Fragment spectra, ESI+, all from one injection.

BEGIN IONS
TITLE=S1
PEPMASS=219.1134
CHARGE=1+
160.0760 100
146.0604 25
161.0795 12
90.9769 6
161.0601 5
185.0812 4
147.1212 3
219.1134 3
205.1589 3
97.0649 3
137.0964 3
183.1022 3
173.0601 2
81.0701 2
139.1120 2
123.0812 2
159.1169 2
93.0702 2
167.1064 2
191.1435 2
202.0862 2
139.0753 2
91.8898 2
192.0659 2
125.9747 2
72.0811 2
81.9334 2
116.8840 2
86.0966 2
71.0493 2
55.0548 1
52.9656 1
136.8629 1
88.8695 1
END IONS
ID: [M+H]+ of C12H14N2O2; a weak lead is N-Acetylserotonin, CC(=O)NCCc1c[nH]c2ccc(O)cc12 or something close to it. Likely class: Indoles and derivatives. (p = 0.58). tR 120 s.
Fragment ions: 219.1134: C12H15N2O2+ precursor; 161.0601: C10H9O2+ (loss of C2H6N2); 160.0760: C10H10NO+ (loss of C2H5NO); 146.0604: C9H8NO+ (loss of C3H7NO)

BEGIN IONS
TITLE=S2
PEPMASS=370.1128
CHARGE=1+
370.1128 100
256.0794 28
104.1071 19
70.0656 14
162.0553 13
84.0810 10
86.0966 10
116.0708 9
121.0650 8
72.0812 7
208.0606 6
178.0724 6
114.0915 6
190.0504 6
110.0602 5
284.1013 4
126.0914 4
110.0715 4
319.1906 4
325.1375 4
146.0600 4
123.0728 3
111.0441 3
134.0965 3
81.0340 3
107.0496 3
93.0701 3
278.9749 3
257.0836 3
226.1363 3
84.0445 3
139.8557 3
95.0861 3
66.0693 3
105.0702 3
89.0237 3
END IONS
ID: Best ion formula, uncertain: C15H17N5NaO5+. Another ion of the same compound would help confirm this. (p = 0.70). tR 127 s.
Fragment ions: 370.1128: C15H17N5NaO5+ precursor; 284.1013: C13H15N3NaO3+ (loss of C2H2N2O2); 190.0504: C10H8NO3+; 178.0724: C7H8N5O+; 162.0553: C9H8NO2+; 146.0600: C9H8NO+; 134.0965: C9H12N+; 126.0914: C7H12NO+; 121.0650: C8H9O+; 116.0708: C5H10NO2+; 114.0915: C6H12NO+; 111.0441: C6H7O2+; 110.0715: C5H8N3+; 110.0602: C6H8NO+; 107.0496: C7H7O+; 105.0702: C8H9+; 95.0861: C7H11+; 93.0701: C7H9+; 89.0237: C3H5O3+; 86.0966: C5H12N+; 84.0810: C5H10N+; 84.0445: C4H6NO+; 81.0340: C5H5O+; 72.0812: C4H10N+; 70.0656: C4H8N+

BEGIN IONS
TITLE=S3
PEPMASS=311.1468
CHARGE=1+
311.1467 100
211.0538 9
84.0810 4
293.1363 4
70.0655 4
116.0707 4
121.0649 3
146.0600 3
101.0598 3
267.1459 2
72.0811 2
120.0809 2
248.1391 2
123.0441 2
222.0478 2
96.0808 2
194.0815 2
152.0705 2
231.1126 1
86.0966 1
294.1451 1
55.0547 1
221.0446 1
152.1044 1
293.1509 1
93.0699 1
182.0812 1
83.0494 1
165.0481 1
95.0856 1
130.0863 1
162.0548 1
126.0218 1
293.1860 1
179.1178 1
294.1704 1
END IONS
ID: Mass differences fit H2O to 293.1363. By mass alone: 152.0705 C8H10NO2+, 130.0863 C6H12NO2+, 121.0649 C8H9O+, 120.0809 C8H10N+, 116.0707 C5H10NO2+, 101.0598 C5H9O2+, 96.0808 C6H10N+, 95.0856 C7H11+, 93.0699 C7H9+, 86.0966 C5H12N+, 84.0810 C5H10N+, 83.0494 C5H7O+, 72.0811 C4H10N+, 70.0655 C4H8N+, 55.0547 C4H7+. Possible markers: 120.0809 (phenylalanine immonium), 86.0966 (leucine or isoleucine immonium), 84.0810 (lysine or pipecolate immonium). tR 124 s.

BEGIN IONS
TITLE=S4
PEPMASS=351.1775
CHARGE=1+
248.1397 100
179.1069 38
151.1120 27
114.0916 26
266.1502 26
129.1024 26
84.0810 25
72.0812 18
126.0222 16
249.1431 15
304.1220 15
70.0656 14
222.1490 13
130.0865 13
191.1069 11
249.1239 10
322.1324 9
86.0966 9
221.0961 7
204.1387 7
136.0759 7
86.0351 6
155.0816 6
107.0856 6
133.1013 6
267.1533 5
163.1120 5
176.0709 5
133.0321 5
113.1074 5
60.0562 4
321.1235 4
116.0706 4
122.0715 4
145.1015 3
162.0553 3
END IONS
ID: By mass alone: 163.1120 C11H15O+, 155.0816 C7H11N2O2+, 151.1120 C10H15O+, 136.0759 C8H10NO+, 133.1013 C10H13+, 130.0865 C6H12NO2+, 129.1024 C6H13N2O+, 114.0916 C6H12NO+, 107.0856 C8H11+, 86.0966 C5H12N+, 84.0810 C5H10N+, 72.0812 C4H10N+, 70.0656 C4H8N+. Possible markers: 84.0810 (lysine or pipecolate immonium). tR 126 s.

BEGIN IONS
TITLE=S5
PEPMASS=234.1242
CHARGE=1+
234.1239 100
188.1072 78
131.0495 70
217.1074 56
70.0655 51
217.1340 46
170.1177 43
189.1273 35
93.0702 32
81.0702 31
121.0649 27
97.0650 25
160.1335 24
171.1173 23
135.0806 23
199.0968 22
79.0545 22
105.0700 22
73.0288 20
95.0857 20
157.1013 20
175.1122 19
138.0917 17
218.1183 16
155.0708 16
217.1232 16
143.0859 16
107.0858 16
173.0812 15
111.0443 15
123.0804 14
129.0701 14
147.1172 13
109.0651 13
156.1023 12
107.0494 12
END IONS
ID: By mass alone: 171.1173 C13H15+, 170.1177 C9H16NO2+, 160.1335 C8H18NO2+, 157.1013 C12H13+, 156.1023 C8H14NO2+, 155.0708 C8H11O3+, 143.0859 C11H11+, 138.0917 C8H12NO+, 135.0806 C9H11O+, 129.0701 C10H9+, 123.0804 C8H11O+, 121.0649 C8H9O+, 111.0443 C6H7O2+, 109.0651 C7H9O+, 107.0858 C8H11+, 107.0494 C7H7O+, 105.0700 C8H9+, 97.0650 C6H9O+, 95.0857 C7H11+, 93.0702 C7H9+, 81.0702 C6H9+, 79.0545 C6H7+, 73.0288 C3H5O2+, 70.0655 C4H8N+. Possible markers: 70.0655 (proline immonium). tR 130 s.

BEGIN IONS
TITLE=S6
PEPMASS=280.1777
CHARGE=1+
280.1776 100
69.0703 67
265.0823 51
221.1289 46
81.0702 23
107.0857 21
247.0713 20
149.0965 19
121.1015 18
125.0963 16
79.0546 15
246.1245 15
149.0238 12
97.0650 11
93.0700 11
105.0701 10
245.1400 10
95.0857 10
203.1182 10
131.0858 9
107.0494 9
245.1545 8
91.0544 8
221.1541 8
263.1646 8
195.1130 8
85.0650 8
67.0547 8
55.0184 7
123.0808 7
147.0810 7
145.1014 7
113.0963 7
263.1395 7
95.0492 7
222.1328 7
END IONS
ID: Mass differences fit H2O + NH3 to 245.1400. By mass alone: 145.1014 C11H13+, 131.0858 C10H11+, 113.0963 C7H13O+, 107.0857 C8H11+, 105.0701 C8H9+, 95.0857 C7H11+, 93.0700 C7H9+, 91.0544 C7H7+, 85.0650 C5H9O+, 81.0702 C6H9+, 79.0546 C6H7+, 69.0703 C5H9+, 67.0547 C5H7+, 55.0184 C3H3O+. tR 119 s.

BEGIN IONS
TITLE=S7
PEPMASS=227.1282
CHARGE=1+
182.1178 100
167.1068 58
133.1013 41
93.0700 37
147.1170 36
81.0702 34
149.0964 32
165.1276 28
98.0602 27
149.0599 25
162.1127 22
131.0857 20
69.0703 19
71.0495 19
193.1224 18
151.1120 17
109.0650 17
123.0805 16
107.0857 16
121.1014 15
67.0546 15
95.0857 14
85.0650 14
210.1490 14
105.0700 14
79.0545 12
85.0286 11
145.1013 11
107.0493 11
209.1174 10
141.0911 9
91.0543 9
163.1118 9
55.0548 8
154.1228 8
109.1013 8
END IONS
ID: Likely formula C12H18O4 ([M+H]+, ion C12H19O4+). (p = 0.96). tR 125 s.
Fragment ions: 209.1174: C12H17O3+ (loss of H2O); 167.1068: C10H15O2+ (loss of C2H4O2); 165.1276: C11H17O+ (loss of CH2O3); 163.1118: C11H15O+ (loss of CH2O2 + H2O); 151.1120: C10H15O+ (loss of C2H4O3); 149.0964: C10H13O+ (loss of C2H6O3); 149.0599: C9H9O2+ (loss of C3H10O2); 147.1170: C11H15+ (loss of CH4O4); 145.1013: C11H13+ (loss of CH6O4); 141.0911: C8H13O2+ (loss of C4H6O2); 133.1013: C10H13+ (loss of C2H6O4); 131.0857: C10H11+ (loss of C2H8O4); 123.0805: C8H11O+; 109.1013: C8H13+; 109.0650: C7H9O+; 107.0857: C8H11+; 107.0493: C7H7O+; 105.0700: C8H9+; 95.0857: C7H11+; 93.0700: C7H9+; 91.0543: C7H7+; 85.0650: C5H9O+; 85.0286: C4H5O2+; 81.0702: C6H9+; 79.0545: C6H7+; 71.0495: C4H7O+; 69.0703: C5H9+; 67.0546: C5H7+; 55.0548: C4H7+

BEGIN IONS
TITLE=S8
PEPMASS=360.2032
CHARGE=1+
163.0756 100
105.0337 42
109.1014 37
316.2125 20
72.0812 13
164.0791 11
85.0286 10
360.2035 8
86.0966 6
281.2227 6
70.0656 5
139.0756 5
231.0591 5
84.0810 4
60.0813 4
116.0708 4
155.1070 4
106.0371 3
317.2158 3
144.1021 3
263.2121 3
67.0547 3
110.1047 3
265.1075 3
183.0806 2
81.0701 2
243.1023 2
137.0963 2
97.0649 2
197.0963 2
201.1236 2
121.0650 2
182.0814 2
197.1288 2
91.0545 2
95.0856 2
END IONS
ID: Likely formula C17H29NO7 ([M+H]+, ion C17H30NO7+). A better scan would help confirm this. (p = 0.75). tR 130 s.
Fragment ions: 360.2035: C17H30NO7+ precursor; 316.2125: C16H30NO5+ (loss of CO2); 163.0756: C10H11O2+; 139.0756: C8H11O2+; 109.1014: C8H13+; 105.0337: C7H5O+; 86.0966: C5H12N+; 85.0286: C4H5O2+; 84.0810: C5H10N+; 72.0812: C4H10N+; 70.0656: C4H8N+; 60.0813: C3H10N+

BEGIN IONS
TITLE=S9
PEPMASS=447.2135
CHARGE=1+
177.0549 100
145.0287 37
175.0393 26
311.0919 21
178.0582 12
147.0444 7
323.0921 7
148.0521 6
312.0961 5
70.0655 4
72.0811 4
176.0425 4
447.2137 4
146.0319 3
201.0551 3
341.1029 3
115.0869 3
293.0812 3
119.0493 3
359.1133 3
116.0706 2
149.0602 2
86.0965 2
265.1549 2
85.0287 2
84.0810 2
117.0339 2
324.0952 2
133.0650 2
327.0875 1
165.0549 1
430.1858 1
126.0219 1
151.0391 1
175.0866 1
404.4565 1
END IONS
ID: Ranked ion formulas (unconfirmed): C23H31N2O7+, score 0.70. Assuming C23H31N2O7+: assigned ions: 177.0549 C10H9O3+, 175.0393 C10H7O3+, 147.0444 C9H7O2+, 145.0287 C9H5O2+, 70.0655 C4H8N+. tR 119 s.

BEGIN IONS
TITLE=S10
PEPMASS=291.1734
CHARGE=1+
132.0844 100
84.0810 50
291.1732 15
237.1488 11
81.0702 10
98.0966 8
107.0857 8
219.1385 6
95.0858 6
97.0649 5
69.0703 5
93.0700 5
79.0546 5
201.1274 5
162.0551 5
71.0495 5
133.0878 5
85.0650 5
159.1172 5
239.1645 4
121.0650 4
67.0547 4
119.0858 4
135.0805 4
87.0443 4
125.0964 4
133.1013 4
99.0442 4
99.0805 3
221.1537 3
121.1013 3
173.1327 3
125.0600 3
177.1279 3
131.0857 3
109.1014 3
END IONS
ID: Likely formula C13H26N2O3S ([M+H]+, ion C13H27N2O3S+). Likely class: Carboxylic acids and derivatives. A better scan would help confirm this. (p = 0.84). tR 128 s.
Fragment ions: 291.1732: C13H27N2O3S+ precursor; 159.1172: C12H15+; 135.0805: C9H11O+; 132.0844: C6H14NS+; 121.0650: C8H9O+; 119.0858: C9H11+; 107.0857: C8H11+; 98.0966: C6H12N+; 97.0649: C6H9O+; 95.0858: C7H11+; 93.0700: C7H9+; 85.0650: C5H9O+; 84.0810: C5H10N+; 81.0702: C6H9+; 79.0546: C6H7+; 71.0495: C4H7O+; 69.0703: C5H9+; 67.0547: C5H7+

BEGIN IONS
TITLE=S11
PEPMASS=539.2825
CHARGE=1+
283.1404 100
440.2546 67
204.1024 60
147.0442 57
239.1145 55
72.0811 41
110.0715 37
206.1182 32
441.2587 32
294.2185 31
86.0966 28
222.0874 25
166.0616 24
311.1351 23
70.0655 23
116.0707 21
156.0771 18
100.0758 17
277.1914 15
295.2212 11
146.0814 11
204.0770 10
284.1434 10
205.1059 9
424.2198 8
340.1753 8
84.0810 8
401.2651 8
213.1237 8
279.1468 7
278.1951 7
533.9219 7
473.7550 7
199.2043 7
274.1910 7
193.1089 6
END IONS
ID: By mass alone: 156.0771 C6H10N3O2+, 146.0814 C6H12NO3+, 116.0707 C5H10NO2+, 110.0715 C5H8N3+, 100.0758 C5H10NO+, 86.0966 C5H12N+, 84.0810 C5H10N+, 72.0811 C4H10N+, 70.0655 C4H8N+. Possible markers: 110.0715 (histidine immonium), 86.0966 (leucine or isoleucine immonium), 70.0655 (proline immonium). tR 125 s.

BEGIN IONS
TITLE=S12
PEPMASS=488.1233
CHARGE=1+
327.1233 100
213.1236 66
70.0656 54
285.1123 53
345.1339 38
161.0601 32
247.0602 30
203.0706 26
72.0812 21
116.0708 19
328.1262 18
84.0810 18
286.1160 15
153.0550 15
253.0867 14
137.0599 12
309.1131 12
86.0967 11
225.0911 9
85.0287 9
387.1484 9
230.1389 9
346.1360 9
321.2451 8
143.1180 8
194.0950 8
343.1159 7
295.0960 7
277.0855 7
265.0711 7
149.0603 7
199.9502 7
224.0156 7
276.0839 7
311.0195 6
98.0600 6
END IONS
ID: By mass alone: 153.0550 C8H9O3+, 143.1180 C7H15N2O+, 116.0708 C5H10NO2+, 98.0600 C5H8NO+, 86.0967 C5H12N+, 85.0287 C4H5O2+, 84.0810 C5H10N+, 72.0812 C4H10N+, 70.0656 C4H8N+. Possible markers: 84.0810 (lysine or pipecolate immonium), 70.0656 (proline immonium). tR 128 s.

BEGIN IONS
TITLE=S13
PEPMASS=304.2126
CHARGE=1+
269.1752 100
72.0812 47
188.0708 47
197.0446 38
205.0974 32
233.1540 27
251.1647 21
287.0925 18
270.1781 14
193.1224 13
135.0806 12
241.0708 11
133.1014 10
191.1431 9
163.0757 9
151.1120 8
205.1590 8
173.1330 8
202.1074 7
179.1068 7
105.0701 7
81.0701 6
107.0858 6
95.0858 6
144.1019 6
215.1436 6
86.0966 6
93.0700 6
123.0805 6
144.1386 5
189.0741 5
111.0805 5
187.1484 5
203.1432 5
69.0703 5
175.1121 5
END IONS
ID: Ion formula C15H30NO5+; adduct and structure open. A better scan would help confirm this. (p = 0.96). tR 134 s.
Fragment ions: 269.1752: C15H25O4+ (loss of H2O + NH3); 251.1647: C15H23O3+ (loss of 2 H2O + NH3); 233.1540: C15H21O2+ (loss of H9NO3); 215.1436: C15H19O+ (loss of H11NO4); 205.1590: C14H21O+ (loss of CH9NO4); 203.1432: C14H19O+; 202.1074: C9H16NO4+; 193.1224: C12H17O2+; 191.1431: C13H19O+; 187.1484: C14H19+; 175.1121: C12H15O+; 173.1330: C13H17+; 163.0757: C10H11O2+; 151.1120: C10H15O+; 135.0806: C9H11O+; 133.1014: C10H13+; 123.0805: C8H11O+; 111.0805: C7H11O+; 107.0858: C8H11+; 105.0701: C8H9+; 95.0858: C7H11+; 93.0700: C7H9+; 81.0701: C6H9+; 69.0703: C5H9+

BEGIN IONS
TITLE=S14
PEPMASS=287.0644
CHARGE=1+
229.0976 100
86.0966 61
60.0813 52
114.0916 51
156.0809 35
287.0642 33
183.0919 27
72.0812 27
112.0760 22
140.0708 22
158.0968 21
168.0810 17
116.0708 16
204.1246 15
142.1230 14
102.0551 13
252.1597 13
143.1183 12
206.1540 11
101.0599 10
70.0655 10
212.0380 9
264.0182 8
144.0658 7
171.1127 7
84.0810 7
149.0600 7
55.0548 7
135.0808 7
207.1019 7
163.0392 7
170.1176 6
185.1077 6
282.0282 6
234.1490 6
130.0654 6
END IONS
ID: Best ion formula, uncertain: C12H12N2NaO5+. Another ion of the same compound would help confirm this. tR 120 s.

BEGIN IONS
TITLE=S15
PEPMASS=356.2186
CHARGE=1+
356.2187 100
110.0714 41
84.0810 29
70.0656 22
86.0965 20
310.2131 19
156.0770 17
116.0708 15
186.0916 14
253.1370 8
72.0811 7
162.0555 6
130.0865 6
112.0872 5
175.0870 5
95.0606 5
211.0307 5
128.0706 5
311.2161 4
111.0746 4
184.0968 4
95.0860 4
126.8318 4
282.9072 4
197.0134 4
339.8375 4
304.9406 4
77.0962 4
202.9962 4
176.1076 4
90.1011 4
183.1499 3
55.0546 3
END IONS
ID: Ion formula C17H30N3O5+; adduct and structure open. A better scan would help confirm this. (p = 0.96). tR 118 s.
Fragment ions: 356.2187: C17H30N3O5+ precursor; 310.2131: C16H28N3O3+ (loss of CH2O2); 186.0916: C12H12NO+; 184.0968: C9H14NO3+; 183.1499: C10H19N2O+; 176.1076: C11H14NO+; 175.0870: C10H11N2O+; 162.0555: C9H8NO2+; 156.0770: C6H10N3O2+; 130.0865: C6H12NO2+; 128.0706: C6H10NO2+; 116.0708: C5H10NO2+; 112.0872: C5H10N3+; 110.0714: C5H8N3+; 95.0860: C7H11+; 95.0606: C5H7N2+; 86.0965: C5H12N+; 84.0810: C5H10N+; 72.0811: C4H10N+; 70.0656: C4H8N+; 55.0546: C4H7+

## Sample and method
Sample origin: Mus musculus
Acquired on: Q Exactive
Sample: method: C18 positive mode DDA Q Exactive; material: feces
Project: Maternal Infant Mouse Antibiotics
Accession: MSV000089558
